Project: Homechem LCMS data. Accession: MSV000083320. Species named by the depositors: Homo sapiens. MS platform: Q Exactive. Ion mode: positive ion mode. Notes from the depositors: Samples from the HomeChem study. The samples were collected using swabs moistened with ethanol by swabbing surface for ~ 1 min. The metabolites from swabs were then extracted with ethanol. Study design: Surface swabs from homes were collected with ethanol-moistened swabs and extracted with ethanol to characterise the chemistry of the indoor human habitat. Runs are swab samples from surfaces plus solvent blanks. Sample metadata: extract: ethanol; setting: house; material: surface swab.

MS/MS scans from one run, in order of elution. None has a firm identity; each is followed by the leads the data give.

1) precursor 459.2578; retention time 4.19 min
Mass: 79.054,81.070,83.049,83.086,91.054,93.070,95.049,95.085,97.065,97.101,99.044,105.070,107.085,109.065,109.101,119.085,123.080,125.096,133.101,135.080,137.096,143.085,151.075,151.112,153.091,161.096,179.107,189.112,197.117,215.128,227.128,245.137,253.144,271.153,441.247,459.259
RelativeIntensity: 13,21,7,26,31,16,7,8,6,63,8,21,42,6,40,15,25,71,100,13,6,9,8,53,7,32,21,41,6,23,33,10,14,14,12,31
assignment: C6H7+,C6H9+,C5H7O+,C6H11+,C7H7+,C7H9+,C6H7O+,C7H11+,C6H9O+,C7H13+,C5H7O2+,C8H9+,C8H11+,C7H9O+,C8H13+,C9H11+,-,-,C10H13+,-,C9H13O+,C11H11+,C9H11O2+,C10H15O+,C9H13O2+,C11H13O+,C11H15O2+,C9H17O4+,C11H17O3+,C11H19O4+,C12H19O4+,C12H21O5+,C14H21O4+,C14H23O5+ (loss of C9H16O4),C23H37O8+ (loss of H2O),C23H39O9+ (precursor)
Assignment: Best ion formula, uncertain: C23H39O9+.

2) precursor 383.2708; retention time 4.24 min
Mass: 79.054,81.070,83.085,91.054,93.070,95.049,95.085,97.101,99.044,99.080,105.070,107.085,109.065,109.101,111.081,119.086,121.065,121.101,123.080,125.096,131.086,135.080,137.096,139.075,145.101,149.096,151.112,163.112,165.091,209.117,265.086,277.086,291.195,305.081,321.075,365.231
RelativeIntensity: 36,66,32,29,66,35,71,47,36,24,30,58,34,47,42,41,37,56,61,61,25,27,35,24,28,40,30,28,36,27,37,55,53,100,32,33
assignment: C6H7+,C6H9+,C6H11+,C7H7+,C7H9+,C6H7O+,C7H11+,C7H13+,C5H7O2+,C6H11O+,C8H9+,C8H11+,C7H9O+,C8H13+,C7H11O+,C9H11+,C8H9O+,-,-,-,C10H11+,-,C9H13O+,C8H11O2+,C11H13+,C10H13O+,C10H15O+,C11H15O+,C10H13O2+,-,-,-,-,-,-,-
Assignment: Best ion formula, uncertain: C24H35N2O2+. This scan alone may not settle the call.

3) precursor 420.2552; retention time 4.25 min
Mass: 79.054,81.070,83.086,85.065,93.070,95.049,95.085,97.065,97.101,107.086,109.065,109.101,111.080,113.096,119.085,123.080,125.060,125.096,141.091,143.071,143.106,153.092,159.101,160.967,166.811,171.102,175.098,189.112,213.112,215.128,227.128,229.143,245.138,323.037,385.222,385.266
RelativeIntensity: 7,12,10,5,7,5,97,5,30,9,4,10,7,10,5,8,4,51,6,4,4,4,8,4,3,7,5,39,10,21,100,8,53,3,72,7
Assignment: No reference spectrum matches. Formula: undetermined. By mass alone: 171.102 C9H15O3+, 159.101 C8H15O3+, 141.091 C8H13O2+, 119.085 C9H11+, 113.096 C7H13O+, 111.080 C7H11O+, 109.101 C8H13+, 107.086 C8H11+, 97.101 C7H13+, 95.085 C7H11+, 95.049 C6H7O+, 93.070 C7H9+, 85.065 C5H9O+, 83.086 C6H11+, 81.070 C6H9+, 79.054 C6H7+.

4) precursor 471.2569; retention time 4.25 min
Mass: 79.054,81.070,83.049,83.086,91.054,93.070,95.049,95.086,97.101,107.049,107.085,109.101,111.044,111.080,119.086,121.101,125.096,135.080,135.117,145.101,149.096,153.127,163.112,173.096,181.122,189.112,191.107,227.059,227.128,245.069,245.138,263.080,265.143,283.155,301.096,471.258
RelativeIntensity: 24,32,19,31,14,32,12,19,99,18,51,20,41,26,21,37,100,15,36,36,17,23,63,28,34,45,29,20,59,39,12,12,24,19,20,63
assignment: C6H7+,C6H9+,C5H7O+,C6H11+,C7H7+,C7H9+,C6H7O+,C7H11+,C7H13+,C7H7O+,C8H11+,C8H13+,C6H7O2+,C7H11O+,C9H11+,-,-,-,C10H15+,C11H13+,C10H13O+,C10H17O+,C11H15O+,C12H13O+,C11H17O2+,C9H17O4+,C12H15O2+,-,C12H19O4+,-,C12H21O5+,-,C15H21O4+,C15H23O5+ (loss of C9H16O4),-,C24H39O9+ (precursor)
Assignment: Likely formula C24H38O9 ([M+H]+, ion C24H39O9+).

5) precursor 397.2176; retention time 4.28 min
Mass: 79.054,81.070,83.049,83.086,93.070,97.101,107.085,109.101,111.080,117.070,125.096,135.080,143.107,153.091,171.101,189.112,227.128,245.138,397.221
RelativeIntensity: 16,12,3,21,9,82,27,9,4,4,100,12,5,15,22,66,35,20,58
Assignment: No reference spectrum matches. Formula: undetermined. By mass alone: 171.101 C9H15O3+, 109.101 C8H13+, 107.085 C8H11+, 97.101 C7H13+, 93.070 C7H9+, 83.086 C6H11+, 81.070 C6H9+, 79.054 C6H7+.

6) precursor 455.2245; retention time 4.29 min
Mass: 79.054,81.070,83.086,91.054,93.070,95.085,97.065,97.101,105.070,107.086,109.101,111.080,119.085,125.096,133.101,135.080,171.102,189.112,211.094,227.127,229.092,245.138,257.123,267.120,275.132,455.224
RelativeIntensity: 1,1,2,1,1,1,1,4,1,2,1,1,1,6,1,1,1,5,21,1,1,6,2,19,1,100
assignment: C6H7+,C6H9+,C6H11+,-,-,-,-,C7H13+,C8H9+,C8H11+,C8H13+,C7H11O+,C9H11+,-,C10H13+,-,C9H15O3+,C9H17O4+,C9H16NaO4+,-,C7H17O8+,C12H21O5+,C9H21O8+ (loss of C12H15NaO),C12H20NaO5+ (loss of C9H16O4),-,C21H36NaO9+ (precursor)
Assignment: Best ion formula, uncertain: C21H36NaO9+.

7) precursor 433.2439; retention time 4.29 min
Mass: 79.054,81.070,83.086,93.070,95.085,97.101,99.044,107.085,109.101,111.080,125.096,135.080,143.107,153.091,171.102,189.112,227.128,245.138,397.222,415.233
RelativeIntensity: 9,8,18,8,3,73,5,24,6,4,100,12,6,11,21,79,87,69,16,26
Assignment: Likely magnesium adduct ion: MgC18H39N3O5S+.

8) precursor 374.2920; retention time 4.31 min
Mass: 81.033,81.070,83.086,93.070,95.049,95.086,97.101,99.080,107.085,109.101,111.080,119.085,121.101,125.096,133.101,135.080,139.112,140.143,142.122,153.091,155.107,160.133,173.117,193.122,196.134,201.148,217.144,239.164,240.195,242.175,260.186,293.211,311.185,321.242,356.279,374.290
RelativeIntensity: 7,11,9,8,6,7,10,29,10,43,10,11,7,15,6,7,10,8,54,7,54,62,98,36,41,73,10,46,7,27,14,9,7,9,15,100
assignment: C5H5O+,C6H9+,C6H11+,C7H9+,C6H7O+,C7H11+,C7H13+,C6H11O+,C8H11+,C8H13+,C7H11O+,C9H11+,-,-,C10H13+,-,C9H15O+,C9H18N+,C8H16NO+,C9H13O2+,C9H15O2+,C8H18NO2+,C9H17O3+,C12H17O2+ (loss of C8H23NO3),C11H18NO2+ (loss of C9H22O3),C11H21O3+ (loss of C9H19NO2),C11H21O4+ (loss of C9H19NO),-,C14H26NO2+ (loss of C6H14O3),C13H24NO3+ (loss of C7H16O2),C13H26NO4+ (loss of C7H14O),C18H29O3+ (loss of C2H11NO2),-,C20H33O3+ (loss of 2 H2O + NH3),C20H38NO4+ (loss of H2O),C20H40NO5+ (precursor)
Assignment: Best ion formula, uncertain: C20H40NO5+.

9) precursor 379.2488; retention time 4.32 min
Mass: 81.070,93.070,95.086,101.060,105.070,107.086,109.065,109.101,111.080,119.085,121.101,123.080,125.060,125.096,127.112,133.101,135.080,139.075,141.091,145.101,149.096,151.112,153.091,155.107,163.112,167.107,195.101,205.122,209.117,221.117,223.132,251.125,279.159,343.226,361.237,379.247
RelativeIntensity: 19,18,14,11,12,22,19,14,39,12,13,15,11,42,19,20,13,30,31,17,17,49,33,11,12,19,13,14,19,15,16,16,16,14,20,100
assignment: C6H9+,C7H9+,C7H11+,C5H9O2+,C8H9+,C8H11+,C7H9O+,C8H13+,C7H11O+,C9H11+,-,-,C7H9O2+,-,C8H15O+,C10H13+,-,C8H11O2+,C8H13O2+,C11H13+,C10H13O+,C10H15O+,C9H13O2+,C9H15O2+,C11H15O+,C10H15O2+,C11H15O3+ (loss of C11H20O2),C13H17O2+ (loss of C9H18O3),C12H17O3+ (loss of C10H18O2),C13H17O3+ (loss of C9H18O2),C13H19O3+ (loss of C9H16O2),-,C16H23O4+ (loss of C6H12O),C22H31O3+ (loss of 2 H2O),C22H33O4+ (loss of H2O),C22H35O5+ (precursor)
Assignment: Likely formula C22H34O5 ([M+H]+, ion C22H35O5+).

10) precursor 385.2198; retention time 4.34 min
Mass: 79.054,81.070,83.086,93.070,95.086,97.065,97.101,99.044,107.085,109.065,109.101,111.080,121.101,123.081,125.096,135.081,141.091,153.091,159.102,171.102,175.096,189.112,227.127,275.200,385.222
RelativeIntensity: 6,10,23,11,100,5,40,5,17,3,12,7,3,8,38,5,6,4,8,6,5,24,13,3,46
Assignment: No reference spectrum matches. Tentative formulas, best first: C18H34NaO7+ (score 0.16, explains 100%). By mass alone: 171.102 C9H15O3+, 159.102 C8H15O3+, 141.091 C8H13O2+, 111.080 C7H11O+, 109.101 C8H13+, 107.085 C8H11+, 97.101 C7H13+, 95.086 C7H11+, 93.070 C7H9+, 83.086 C6H11+, 81.070 C6H9+, 79.054 C6H7+.

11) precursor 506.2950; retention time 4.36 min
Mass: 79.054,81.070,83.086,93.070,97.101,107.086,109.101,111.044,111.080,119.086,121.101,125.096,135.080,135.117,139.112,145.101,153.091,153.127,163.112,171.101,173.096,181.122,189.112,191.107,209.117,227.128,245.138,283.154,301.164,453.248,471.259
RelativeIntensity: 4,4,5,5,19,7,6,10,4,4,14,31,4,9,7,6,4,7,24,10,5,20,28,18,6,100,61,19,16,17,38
assignment: C6H7+,-,C6H11+,C7H9+,C7H13+,C8H11+,C8H13+,C6H7O2+,-,-,-,-,-,C10H15+,C9H15O+,C11H13+,-,C10H17O+,C11H15O+,C9H15O3+,C12H13O+,C11H17O2+,C9H17O4+,C12H15O2+,C12H17O3+,C12H19O4+,C12H21O5+,C15H23O5+,C15H25O6+,C24H37O8+ (loss of 2 H2O + NH3),C24H39O9+ (loss of H2O + NH3)
Assignment: Best ion formula, uncertain: C24H44NO10+.

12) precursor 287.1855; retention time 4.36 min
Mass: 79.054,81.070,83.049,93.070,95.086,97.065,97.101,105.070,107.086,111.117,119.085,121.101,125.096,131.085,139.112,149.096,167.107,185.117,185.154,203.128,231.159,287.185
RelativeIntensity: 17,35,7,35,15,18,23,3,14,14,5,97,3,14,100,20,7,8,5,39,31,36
assignment: C6H7+,C6H9+,C5H7O+,C7H9+ (loss of C8H18O5),C7H11+ (loss of C8H16O5),C6H9O+ (loss of C9H18O4),C7H13+ (loss of C8H14O5),-,C8H11+ (loss of C7H16O5),C8H15+ (loss of C7H12O5),C9H11+ (loss of C6H16O5),-,-,C10H11+ (loss of C5H16O5),C9H15O+ (loss of C6H12O4),C10H13O+ (loss of C5H14O4),C10H15O2+ (loss of C5H12O3),C10H17O3+ (loss of C5H10O2),C11H21O2+ (loss of C4H6O3),C10H19O4+ (loss of C5H8O),C12H23O4+ (loss of C3H4O),C15H27O5+ (precursor)
Assignment: Likely formula C15H26O5 ([M+H]+, ion C15H27O5+).

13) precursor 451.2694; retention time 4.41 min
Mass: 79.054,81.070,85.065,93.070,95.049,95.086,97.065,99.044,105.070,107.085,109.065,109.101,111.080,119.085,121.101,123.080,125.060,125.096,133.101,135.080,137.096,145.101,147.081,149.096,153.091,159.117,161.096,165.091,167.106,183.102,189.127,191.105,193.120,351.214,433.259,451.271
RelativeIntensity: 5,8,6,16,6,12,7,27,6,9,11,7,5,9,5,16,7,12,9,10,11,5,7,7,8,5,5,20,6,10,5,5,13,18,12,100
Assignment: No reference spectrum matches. Formula: undetermined. Mass differences fit H2O to 433.259. By mass alone: 159.117 C12H15+, 149.096 C10H13O+, 145.101 C11H13+, 137.096 C9H13O+, 133.101 C10H13+, 125.060 C7H9O2+, 119.085 C9H11+, 111.080 C7H11O+, 109.101 C8H13+, 109.065 C7H9O+, 107.085 C8H11+, 105.070 C8H9+, 99.044 C5H7O2+, 97.065 C6H9O+, 95.086 C7H11+, 95.049 C6H7O+, 93.070 C7H9+, 85.065 C5H9O+, 81.070 C6H9+, 79.054 C6H7+.

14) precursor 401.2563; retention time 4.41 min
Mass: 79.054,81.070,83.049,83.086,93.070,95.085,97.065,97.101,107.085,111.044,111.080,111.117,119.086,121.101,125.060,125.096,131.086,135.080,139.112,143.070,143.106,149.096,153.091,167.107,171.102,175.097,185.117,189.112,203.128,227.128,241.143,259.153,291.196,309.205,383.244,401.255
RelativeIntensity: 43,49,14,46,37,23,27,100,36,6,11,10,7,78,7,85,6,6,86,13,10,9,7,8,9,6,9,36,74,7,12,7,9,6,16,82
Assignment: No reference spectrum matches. Tentative formulas, best first: C20H38N2O4P+ (score 0.26, explains 97%). By mass alone: 171.102 C9H15O3+, 149.096 C10H13O+, 143.106 C8H15O2+, 143.070 C7H11O3+, 139.112 C9H15O+, 131.086 C10H11+, 125.060 C7H9O2+, 119.086 C9H11+, 111.117 C8H15+, 111.080 C7H11O+, 111.044 C6H7O2+, 107.085 C8H11+, 97.101 C7H13+, 97.065 C6H9O+, 95.085 C7H11+, 93.070 C7H9+, 83.086 C6H11+, 83.049 C5H7O+, 81.070 C6H9+, 79.054 C6H7+.

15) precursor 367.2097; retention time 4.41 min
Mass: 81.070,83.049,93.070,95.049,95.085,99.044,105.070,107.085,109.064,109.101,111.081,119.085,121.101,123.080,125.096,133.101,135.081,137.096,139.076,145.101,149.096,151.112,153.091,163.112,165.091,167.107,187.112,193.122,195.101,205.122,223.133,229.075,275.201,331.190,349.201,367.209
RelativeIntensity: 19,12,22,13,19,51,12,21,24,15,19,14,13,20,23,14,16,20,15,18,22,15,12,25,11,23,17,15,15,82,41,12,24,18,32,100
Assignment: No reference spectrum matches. Formula: undetermined. By mass alone: 163.112 C11H15O+, 151.112 C10H15O+, 149.096 C10H13O+, 145.101 C11H13+, 139.076 C8H11O2+, 133.101 C10H13+, 119.085 C9H11+, 111.081 C7H11O+, 109.101 C8H13+, 109.064 C7H9O+, 107.085 C8H11+, 105.070 C8H9+, 99.044 C5H7O2+, 95.085 C7H11+, 95.049 C6H7O+, 93.070 C7H9+, 83.049 C5H7O+, 81.070 C6H9+.

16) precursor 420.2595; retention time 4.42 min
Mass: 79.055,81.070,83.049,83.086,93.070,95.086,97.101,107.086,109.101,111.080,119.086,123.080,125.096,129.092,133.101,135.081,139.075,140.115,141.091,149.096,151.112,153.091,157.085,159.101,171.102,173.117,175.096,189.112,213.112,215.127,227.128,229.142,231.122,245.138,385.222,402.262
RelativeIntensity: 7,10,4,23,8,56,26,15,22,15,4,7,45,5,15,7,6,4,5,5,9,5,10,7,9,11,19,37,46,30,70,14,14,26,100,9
assignment: C6H7+,C6H9+,-,C6H11+,C7H9+,C7H11+,C7H13+,C8H11+,C8H13+,C7H11O+,-,-,-,C7H13O2+,C10H13+,-,C8H11O2+,-,C8H13O2+,C10H13O+,C10H15O+,C9H13O2+,C8H13O3+,C8H15O3+,C9H15O3+,C9H17O3+,C8H15O4+,C9H17O4+,C11H17O4+,C11H19O4+,C12H19O4+ (loss of C8H19NO4),-,C11H19O5+ (loss of C9H19NO3),C12H21O5+ (loss of C8H17NO3),C20H33O7+ (loss of H2O + NH3),-
Assignment: Best ion formula, uncertain: C20H38NO8+.
